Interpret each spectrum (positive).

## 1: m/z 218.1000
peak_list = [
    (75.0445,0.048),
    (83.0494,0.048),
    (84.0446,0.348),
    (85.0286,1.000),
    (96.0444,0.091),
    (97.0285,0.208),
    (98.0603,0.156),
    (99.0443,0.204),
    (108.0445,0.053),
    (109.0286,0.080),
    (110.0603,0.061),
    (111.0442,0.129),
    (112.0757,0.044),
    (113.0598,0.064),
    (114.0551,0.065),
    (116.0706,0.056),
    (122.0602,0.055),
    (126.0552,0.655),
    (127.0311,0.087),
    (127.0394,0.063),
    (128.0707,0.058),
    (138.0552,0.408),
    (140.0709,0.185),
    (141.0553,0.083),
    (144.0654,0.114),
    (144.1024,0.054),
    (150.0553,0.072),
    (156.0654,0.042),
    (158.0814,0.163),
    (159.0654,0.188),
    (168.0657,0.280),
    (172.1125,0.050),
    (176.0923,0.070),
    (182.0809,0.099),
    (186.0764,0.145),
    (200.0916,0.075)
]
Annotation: C9H16NO5+; most likely C9H15NO5 as [M+H]+. No structure assigned. tR 1.2 min.
Peak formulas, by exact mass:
  75.0445 = C3H7O2+ loss of C6H9NO3
  83.0494 = C5H7O+ loss of C4H9NO4
  84.0446 = C4H6NO+ loss of C5H10O4
  85.0286 = C4H5O2+ loss of C5H11NO3
  96.0444 = C5H6NO+ loss of C4H10O4
  97.0285 = C5H5O2+ loss of C4H11NO3
  98.0603 = C5H8NO+ loss of C4H8O4
  99.0443 = C5H7O2+ loss of C4H9NO3
  108.0445 = C6H6NO+ loss of C3H10O4
  109.0286 = C6H5O2+ loss of C3H11NO3
  110.0603 = C6H8NO+ loss of C3H8O4
  111.0442 = C6H7O2+ loss of C3H9NO3
  112.0757 = C6H10NO+ loss of C3H6O4
  113.0598 = C6H9O2+ loss of C3H7NO3
  114.0551 = C5H8NO2+ loss of C4H8O3
  116.0706 = C5H10NO2+ loss of C4H6O3
  122.0602 = C7H8NO+ loss of C2H8O4
  126.0552 = C6H8NO2+ loss of C3H8O3
  127.0394 = C6H7O3+ loss of C3H9NO2
  128.0707 = C6H10NO2+ loss of C3H6O3
  138.0552 = C7H8NO2+ loss of C2H8O3
  140.0709 = C7H10NO2+ loss of C2H6O3
  141.0553 = C7H9O3+ loss of C2H7NO2
  144.0654 = C6H10NO3+ loss of C3H6O2
  144.1024 = C7H14NO2+ loss of C2H2O3
  150.0553 = C8H8NO2+ loss of CH8O3
  156.0654 = C7H10NO3+ loss of C2H6O2
  158.0814 = C7H12NO3+ loss of C2H4O2
  159.0654 = C7H11O4+ loss of C2H5NO
  168.0657 = C8H10NO3+ loss of CH6O2
  176.0923 = C7H14NO4+ loss of C2H2O
  182.0809 = C9H12NO3+ loss of 2 H2O
  186.0764 = C8H12NO4+ loss of CH4O
  200.0916 = C9H14NO4+ loss of H2O

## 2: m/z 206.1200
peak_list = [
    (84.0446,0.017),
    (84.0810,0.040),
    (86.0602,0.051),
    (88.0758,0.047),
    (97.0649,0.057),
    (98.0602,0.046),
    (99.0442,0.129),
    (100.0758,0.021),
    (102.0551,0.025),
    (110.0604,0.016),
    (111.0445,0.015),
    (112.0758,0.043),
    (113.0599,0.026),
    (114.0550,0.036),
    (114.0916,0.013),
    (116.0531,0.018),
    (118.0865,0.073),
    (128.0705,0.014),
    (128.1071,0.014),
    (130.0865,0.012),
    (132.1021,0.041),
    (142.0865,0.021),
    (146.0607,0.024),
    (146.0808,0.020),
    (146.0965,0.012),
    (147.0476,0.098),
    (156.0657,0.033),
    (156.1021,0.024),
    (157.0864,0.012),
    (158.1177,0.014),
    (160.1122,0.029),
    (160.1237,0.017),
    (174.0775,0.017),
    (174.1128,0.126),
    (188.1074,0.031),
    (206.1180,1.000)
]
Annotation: C12H16NO2+; most likely C12H15NO2 as [M+H]+. No structure assigned. tR 1.1 min.
Peak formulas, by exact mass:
  84.0446 = C4H6NO+ loss of C8H10O
  84.0810 = C5H10N+ loss of C7H6O2
  86.0602 = C4H8NO+ loss of C8H8O
  88.0758 = C4H10NO+ loss of C8H6O
  97.0649 = C6H9O+ loss of C6H7NO
  98.0602 = C5H8NO+ loss of C7H8O
  99.0442 = C5H7O2+ loss of C7H9N
  100.0758 = C5H10NO+ loss of C7H6O
  102.0551 = C4H8NO2+ loss of C8H8
  110.0604 = C6H8NO+ loss of C6H8O
  111.0445 = C6H7O2+ loss of C6H9N
  112.0758 = C6H10NO+ loss of C6H6O
  113.0599 = C6H9O2+ loss of C6H7N
  114.0550 = C5H8NO2+ loss of C7H8
  114.0916 = C6H12NO+ loss of C6H4O
  118.0865 = C5H12NO2+ loss of C7H4
  128.0705 = C6H10NO2+ loss of C6H6
  130.0865 = C6H12NO2+ loss of C6H4
  142.0865 = C7H12NO2+ loss of C5H4
  146.0607 = C9H8NO+ loss of C3H8O
  146.0965 = C10H12N+ loss of C2H4O2
  156.1021 = C8H14NO2+ loss of C4H2
  160.1122 = C11H14N+ loss of CH2O2
  188.1074 = C12H14NO+ loss of H2O
  206.1180 = C12H16NO2+ (precursor)

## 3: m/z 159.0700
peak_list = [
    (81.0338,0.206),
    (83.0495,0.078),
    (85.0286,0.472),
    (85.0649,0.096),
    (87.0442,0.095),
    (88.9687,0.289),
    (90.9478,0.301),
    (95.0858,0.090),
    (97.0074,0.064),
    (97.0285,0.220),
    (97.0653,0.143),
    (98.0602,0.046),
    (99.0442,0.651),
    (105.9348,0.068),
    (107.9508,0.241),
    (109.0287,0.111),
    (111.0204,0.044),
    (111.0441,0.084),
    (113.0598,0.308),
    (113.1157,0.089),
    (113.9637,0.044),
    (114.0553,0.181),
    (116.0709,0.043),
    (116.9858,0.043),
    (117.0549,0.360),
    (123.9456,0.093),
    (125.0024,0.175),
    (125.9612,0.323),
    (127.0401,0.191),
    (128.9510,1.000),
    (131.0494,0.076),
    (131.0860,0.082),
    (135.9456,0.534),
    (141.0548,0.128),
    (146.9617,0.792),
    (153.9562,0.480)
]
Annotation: Likely inorganic or metal-containing ion. A better scan would help confirm this. tR 1.1 min.

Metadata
Source given for the study: environmental samples
Instrument: Q Exactive
Preparation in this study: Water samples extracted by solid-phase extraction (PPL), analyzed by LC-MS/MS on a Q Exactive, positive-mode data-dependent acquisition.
Setting: coral reef, Moorea
Material: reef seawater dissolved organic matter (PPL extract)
Extract: solid-phase extraction (PPL)
Dataset: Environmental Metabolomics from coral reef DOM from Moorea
